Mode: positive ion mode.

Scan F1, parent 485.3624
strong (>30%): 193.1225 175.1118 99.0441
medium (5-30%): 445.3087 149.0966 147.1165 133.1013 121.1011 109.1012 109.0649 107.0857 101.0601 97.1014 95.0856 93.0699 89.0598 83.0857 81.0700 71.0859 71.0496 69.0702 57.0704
Ion formula probably C31H49O4+. This scan alone may not settle the call. Confidence 0.76. Retention time: 5.5 min.
Assigned peaks: 193.1225 C12H17O2+ | 175.1118 C12H15O+ | 149.0966 C10H13O+ | 147.1165 C11H15+ | 133.1013 C10H13+ | 109.1012 C8H13+ | 109.0649 C7H9O+ | 107.0857 C8H11+ | 101.0601 C5H9O2+ | 99.0441 C5H7O2+ | 97.1014 C7H13+ | 95.0856 C7H11+ | 93.0699 C7H9+ | 83.0857 C6H11+ | 81.0700 C6H9+ | 71.0859 C5H11+ | 71.0496 C4H7O+ | 69.0702 C5H9+ | 57.0704 C4H9+

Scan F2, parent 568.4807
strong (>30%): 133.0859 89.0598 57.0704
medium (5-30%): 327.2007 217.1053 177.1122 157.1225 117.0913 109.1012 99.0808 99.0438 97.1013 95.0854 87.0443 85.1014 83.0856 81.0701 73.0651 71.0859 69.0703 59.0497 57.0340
Tentatively CCCCCCCCCCCCCCCCOCCOCCOCCOCCOCCOCCOCCO or a related isomer (C30H62O8, [M+NH4]+). Likely class: Organooxygen compounds. Confidence 0.62. Retention time: 5.5 min.
Assigned peaks: 327.2007 C14H31O8+ | 157.1225 C9H17O2+ | 117.0913 C6H13O2+ | 109.1012 C8H13+ | 99.0808 C6H11O+ | 99.0438 C5H7O2+ | 97.1013 C7H13+ | 95.0854 C7H11+ | 87.0443 C4H7O2+ | 85.1014 C6H13+ | 83.0856 C6H11+ | 81.0701 C6H9+ | 73.0651 C4H9O+ | 71.0859 C5H11+ | 69.0703 C5H9+ | 59.0497 C3H7O+ | 57.0704 C4H9+ | 57.0340 C3H5O+
Chance of each structure for C30H62O8 [M+NH4]+: CCCCCCCCCCCCCCCCOCCOCCOCCOCCOCCOCCOCCO (0.62) | none of these (0.38)

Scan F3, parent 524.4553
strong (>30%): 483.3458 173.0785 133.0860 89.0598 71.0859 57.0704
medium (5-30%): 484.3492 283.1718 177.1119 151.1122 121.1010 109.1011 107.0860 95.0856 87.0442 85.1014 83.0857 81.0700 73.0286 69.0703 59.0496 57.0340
Ion formula probably C28H62NO7+. This scan alone may not settle the call. Confidence 0.72. Retention time: 5.5 min.
Assigned peaks: 151.1122 C10H15O+ | 109.1011 C8H13+ | 107.0860 C8H11+ | 95.0856 C7H11+ | 87.0442 C4H7O2+ | 85.1014 C6H13+ | 83.0857 C6H11+ | 81.0700 C6H9+ | 73.0286 C3H5O2+ | 71.0859 C5H11+ | 69.0703 C5H9+ | 59.0496 C3H7O+ | 57.0704 C4H9+ | 57.0340 C3H5O+
Chance of each structure for C28H58O7 [M+NH4]+: CCCCCCCCCCCCCCCCOCCOCCOCCOCCOCCOCCO (0.30) | none of these (0.70)

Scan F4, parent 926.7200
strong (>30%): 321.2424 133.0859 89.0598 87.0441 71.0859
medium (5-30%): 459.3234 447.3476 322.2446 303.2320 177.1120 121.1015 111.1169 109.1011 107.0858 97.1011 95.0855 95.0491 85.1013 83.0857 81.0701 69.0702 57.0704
Low-mass fragments fit 111.1169 C8H15+, 109.1011 C8H13+, 107.0858 C8H11+, 97.1011 C7H13+, 95.0855 C7H11+, 89.0598 C4H9O2+, 87.0441 C4H7O2+, 85.1013 C6H13+, 83.0857 C6H11+, 81.0701 C6H9+, 71.0859 C5H11+, 69.0702 C5H9+, 57.0704 C4H9+. Commonly read as 89.0598 (polyethylene glycol unit), though other structures fit. Retention time: 5.5 min.

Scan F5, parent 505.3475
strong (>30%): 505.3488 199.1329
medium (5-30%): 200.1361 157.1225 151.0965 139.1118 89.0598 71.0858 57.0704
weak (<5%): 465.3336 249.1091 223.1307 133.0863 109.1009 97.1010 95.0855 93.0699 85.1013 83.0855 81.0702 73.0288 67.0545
Ion formula probably C28H50NaO6+. This ion alone may not settle the call. Confidence 0.59. Retention time: 5.5 min.
Assigned peaks: 505.3488 C28H50NaO6+ (precursor) | 249.1091 C12H18NaO4+ | 223.1307 C11H20NaO3+ | 199.1329 C11H19O3+ | 157.1225 C9H17O2+ | 151.0965 C6H15O4+ | 139.1118 C9H15O+ | 109.1009 C8H13+ | 97.1010 C7H13+ | 95.0855 C7H11+ | 93.0699 C7H9+ | 85.1013 C6H13+ | 83.0855 C6H11+ | 81.0702 C6H9+ | 73.0288 C3H5O2+ | 71.0858 C5H11+ | 67.0545 C5H7+ | 57.0704 C4H9+

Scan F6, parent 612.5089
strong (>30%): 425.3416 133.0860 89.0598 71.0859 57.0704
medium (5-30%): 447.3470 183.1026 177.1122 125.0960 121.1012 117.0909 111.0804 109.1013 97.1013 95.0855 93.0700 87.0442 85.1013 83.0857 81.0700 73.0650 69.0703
Ion C32H70NO9+, likely [M+NH4]+ of C32H66O9; structure open. Confidence 0.83. Retention time: 5.5 min.
Assigned peaks: 183.1026 C10H15O3+ | 117.0909 C6H13O2+ | 111.0804 C7H11O+ | 109.1013 C8H13+ | 97.1013 C7H13+ | 95.0855 C7H11+ | 93.0700 C7H9+ | 87.0442 C4H7O2+ | 85.1013 C6H13+ | 83.0857 C6H11+ | 81.0700 C6H9+ | 73.0650 C4H9O+ | 71.0859 C5H11+ | 69.0703 C5H9+ | 57.0704 C4H9+
Chance of each structure for C32H66O9 [M+NH4]+: CCCCCCCCCCCCCCCCOCCOCCOCCOCCOCCOCCOCCOCCO (0.47) | none of these (0.53)

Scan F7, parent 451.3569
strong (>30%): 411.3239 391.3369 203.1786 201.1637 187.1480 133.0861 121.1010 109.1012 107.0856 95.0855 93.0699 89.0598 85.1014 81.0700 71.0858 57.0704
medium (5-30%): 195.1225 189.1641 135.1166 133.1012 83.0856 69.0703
Neutral losses: C2H4O2 to 391.3369. Low-mass fragments fit 135.1166 C10H15+, 133.1012 C10H13+, 109.1012 C8H13+, 107.0856 C8H11+, 95.0855 C7H11+, 93.0699 C7H9+, 89.0598 C4H9O2+, 85.1014 C6H13+, 83.0856 C6H11+, 81.0700 C6H9+, 71.0858 C5H11+, 69.0703 C5H9+, 57.0704 C4H9+. Commonly read as 89.0598 (polyethylene glycol unit), though other structures fit. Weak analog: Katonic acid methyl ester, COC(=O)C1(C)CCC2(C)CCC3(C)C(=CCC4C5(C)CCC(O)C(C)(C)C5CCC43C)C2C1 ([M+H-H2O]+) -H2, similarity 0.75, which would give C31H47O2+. Retention time: 5.5 min.

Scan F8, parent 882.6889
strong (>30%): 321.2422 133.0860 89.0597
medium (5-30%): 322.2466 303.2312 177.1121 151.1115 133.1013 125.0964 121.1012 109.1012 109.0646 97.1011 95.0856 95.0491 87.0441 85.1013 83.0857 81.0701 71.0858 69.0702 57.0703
Low-mass fragments fit 133.1013 C10H13+, 109.1012 C8H13+, 97.1011 C7H13+, 95.0856 C7H11+, 89.0597 C4H9O2+, 87.0441 C4H7O2+, 85.1013 C6H13+, 83.0857 C6H11+, 81.0701 C6H9+, 71.0858 C5H11+, 69.0702 C5H9+, 57.0703 C4H9+. Commonly read as 89.0597 (polyethylene glycol unit), though other structures fit. Retention time: 5.6 min.

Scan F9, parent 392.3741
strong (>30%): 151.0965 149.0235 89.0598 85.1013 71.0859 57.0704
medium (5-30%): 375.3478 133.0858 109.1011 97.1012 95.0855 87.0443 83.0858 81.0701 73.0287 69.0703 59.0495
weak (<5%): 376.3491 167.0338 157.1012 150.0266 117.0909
Tentatively 2-[2-(2-hexadecoxyethoxy)ethoxy]ethanol, CCCCCCCCCCCCCCCCOCCOCCOCCO or a related isomer (C22H46O4, [M+NH4]+). Confidence 0.50. Retention time: 5.6 min.
Assigned peaks: 375.3478 C22H47O4+ (loss of NH3) | 151.0965 C6H15O4+ | 117.0909 C6H13O2+ | 109.1011 C8H13+ | 97.1012 C7H13+ | 95.0855 C7H11+ | 87.0443 C4H7O2+ | 85.1013 C6H13+ | 83.0858 C6H11+ | 81.0701 C6H9+ | 73.0287 C3H5O2+ | 71.0859 C5H11+ | 69.0703 C5H9+ | 59.0495 C3H7O+ | 57.0704 C4H9+
Chance of each structure for C22H46O4 [M+NH4]+: 2-[2-(2-hexadecoxyethoxy)ethoxy]ethanol, CCCCCCCCCCCCCCCCOCCOCCOCCO (0.50) | 2-[2-[2-(2-hexyldecoxy)ethoxy]ethoxy]ethanol, CCCCCCCCC(CCCCCC)COCCOCCOCCO (0.04) | CC(C)CCCCCCCCCCCCCOCCOCCOCCO (in silico) (0.03) | none of these (0.43)

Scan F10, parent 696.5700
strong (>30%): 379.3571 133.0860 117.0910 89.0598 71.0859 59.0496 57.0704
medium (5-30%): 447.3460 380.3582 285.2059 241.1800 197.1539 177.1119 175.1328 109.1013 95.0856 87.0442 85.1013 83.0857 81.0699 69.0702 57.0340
Ion formula probably C39H79NNaO7+. This ion alone may not settle the call. Confidence 0.65. Retention time: 5.5 min.
Assigned peaks: 285.2059 C16H29O4+ | 241.1800 C14H25O3+ | 197.1539 C12H21O2+ | 175.1328 C9H19O3+ | 117.0910 C6H13O2+ | 109.1013 C8H13+ | 95.0856 C7H11+ | 87.0442 C4H7O2+ | 85.1013 C6H13+ | 83.0857 C6H11+ | 81.0699 C6H9+ | 71.0859 C5H11+ | 69.0702 C5H9+ | 59.0496 C3H7O+ | 57.0704 C4H9+ | 57.0340 C3H5O+

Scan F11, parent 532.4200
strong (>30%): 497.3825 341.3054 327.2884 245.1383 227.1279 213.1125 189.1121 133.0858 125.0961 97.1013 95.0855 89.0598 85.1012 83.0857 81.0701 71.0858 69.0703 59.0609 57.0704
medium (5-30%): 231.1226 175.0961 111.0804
Ion formula probably C29H58NO7+. This ion alone may not settle the call. Confidence 0.82. Retention time: 5.5 min.
Assigned peaks: 497.3825 C29H53O6+ (loss of H2O + NH3) | 341.3054 C21H41O3+ | 327.2884 C20H39O3+ | 245.1383 C12H21O5+ | 231.1226 C11H19O5+ | 227.1279 C12H19O4+ | 213.1125 C11H17O4+ | 189.1121 C9H17O4+ | 175.0961 C8H15O4+ | 111.0804 C7H11O+ | 97.1013 C7H13+ | 95.0855 C7H11+ | 85.1012 C6H13+ | 83.0857 C6H11+ | 81.0701 C6H9+ | 71.0858 C5H11+ | 69.0703 C5H9+ | 57.0704 C4H9+

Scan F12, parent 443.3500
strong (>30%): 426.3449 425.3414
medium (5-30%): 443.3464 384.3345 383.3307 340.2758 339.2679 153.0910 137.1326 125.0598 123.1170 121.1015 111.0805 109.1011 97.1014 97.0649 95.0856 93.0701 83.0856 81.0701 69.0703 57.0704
Ion C29H47O3+, likely [M+H]+ of C29H46O3; structure open. Confidence 0.83. Retention time: 5.5 min.
Assigned peaks: 425.3414 C29H45O2+ (loss of H2O) | 383.3307 C27H43O+ (loss of C2H4O2) | 340.2758 C24H36O+• | 339.2679 C24H35O+ | 153.0910 C9H13O2+ | 137.1326 C10H17+ | 125.0598 C7H9O2+ | 123.1170 C9H15+ | 111.0805 C7H11O+ | 109.1011 C8H13+ | 97.1014 C7H13+ | 97.0649 C6H9O+ | 95.0856 C7H11+ | 93.0701 C7H9+ | 83.0856 C6H11+ | 81.0701 C6H9+ | 69.0703 C5H9+ | 57.0704 C4H9+
Chance of each structure for C29H46O3 [M+H]+: 7-Oxocholesteryl acetate, CC(=O)OC1CCC2(C)C(=CC(=O)C3C2CCC2(C)C(C(C)CCCC(C)C)CCC32)C1 (0.24) | CC(=O)C1(O)CCC2(C)C(=CC(=O)C3C2CCC2(C)C(C(C)CCCC(C)C)CCC32)C1 (0.04) | none of these (0.72)

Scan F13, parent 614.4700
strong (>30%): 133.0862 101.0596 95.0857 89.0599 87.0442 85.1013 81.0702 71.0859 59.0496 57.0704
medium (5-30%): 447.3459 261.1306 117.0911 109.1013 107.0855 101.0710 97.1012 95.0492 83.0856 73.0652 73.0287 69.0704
Low-mass fragments fit 109.1013 C8H13+, 107.0855 C8H11+, 101.0710 C4H9N2O+, 97.1012 C7H13+, 95.0857 C7H11+, 89.0599 C4H9O2+, 87.0442 C4H7O2+, 85.1013 C6H13+, 83.0856 C6H11+, 81.0702 C6H9+, 73.0652 C4H9O+, 73.0287 C3H5O2+, 71.0859 C5H11+, 69.0704 C5H9+, 59.0496 C3H7O+, 57.0704 C4H9+. Commonly read as 89.0599 (polyethylene glycol unit), though other structures fit. Retention time: 5.5 min.

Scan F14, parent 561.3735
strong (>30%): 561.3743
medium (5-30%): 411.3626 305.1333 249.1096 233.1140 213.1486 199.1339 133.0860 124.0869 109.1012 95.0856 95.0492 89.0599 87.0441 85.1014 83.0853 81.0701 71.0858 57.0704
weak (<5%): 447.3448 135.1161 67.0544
Ion formula probably C31H54NaO7+. This ion alone may not settle the call. Confidence 0.61. Retention time: 5.5 min.
Assigned peaks: 561.3743 C31H54NaO7+ (precursor) | 249.1096 C12H18NaO4+ | 233.1140 C12H18NaO3+ | 213.1486 C12H21O3+ | 199.1339 C11H19O3+ | 135.1161 C10H15+ | 109.1012 C8H13+ | 95.0856 C7H11+ | 95.0492 C6H7O+ | 87.0441 C4H7O2+ | 85.1014 C6H13+ | 83.0853 C6H11+ | 81.0701 C6H9+ | 71.0858 C5H11+ | 67.0544 C5H7+ | 57.0704 C4H9+

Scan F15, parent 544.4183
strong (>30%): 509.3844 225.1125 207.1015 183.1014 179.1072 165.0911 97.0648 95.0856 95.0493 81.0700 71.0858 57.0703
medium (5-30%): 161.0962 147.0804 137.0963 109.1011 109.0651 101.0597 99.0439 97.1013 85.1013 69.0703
Ion C30H58NO7+, likely [M+NH4]+ of C30H54O7; structure open. This scan alone may not settle the call. Confidence 0.89. Retention time: 5.5 min.
Assigned peaks: 509.3844 C30H53O6+ (loss of H2O + NH3) | 225.1125 C12H17O4+ | 207.1015 C12H15O3+ | 183.1014 C10H15O3+ | 179.1072 C11H15O2+ | 165.0911 C10H13O2+ | 161.0962 C11H13O+ | 147.0804 C10H11O+ | 137.0963 C9H13O+ | 109.1011 C8H13+ | 109.0651 C7H9O+ | 101.0597 C5H9O2+ | 99.0439 C5H7O2+ | 97.1013 C7H13+ | 97.0648 C6H9O+ | 95.0856 C7H11+ | 95.0493 C6H7O+ | 85.1013 C6H13+ | 81.0700 C6H9+ | 71.0858 C5H11+ | 69.0703 C5H9+ | 57.0703 C4H9+

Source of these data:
Organism: Homo sapiens
Mass spectrometer: Q Exactive
This injection: time: day 8; material: arm skin swab; extract: ethanol-water (9:1); method: C18 reverse phase, positive ESI, Q Exactive
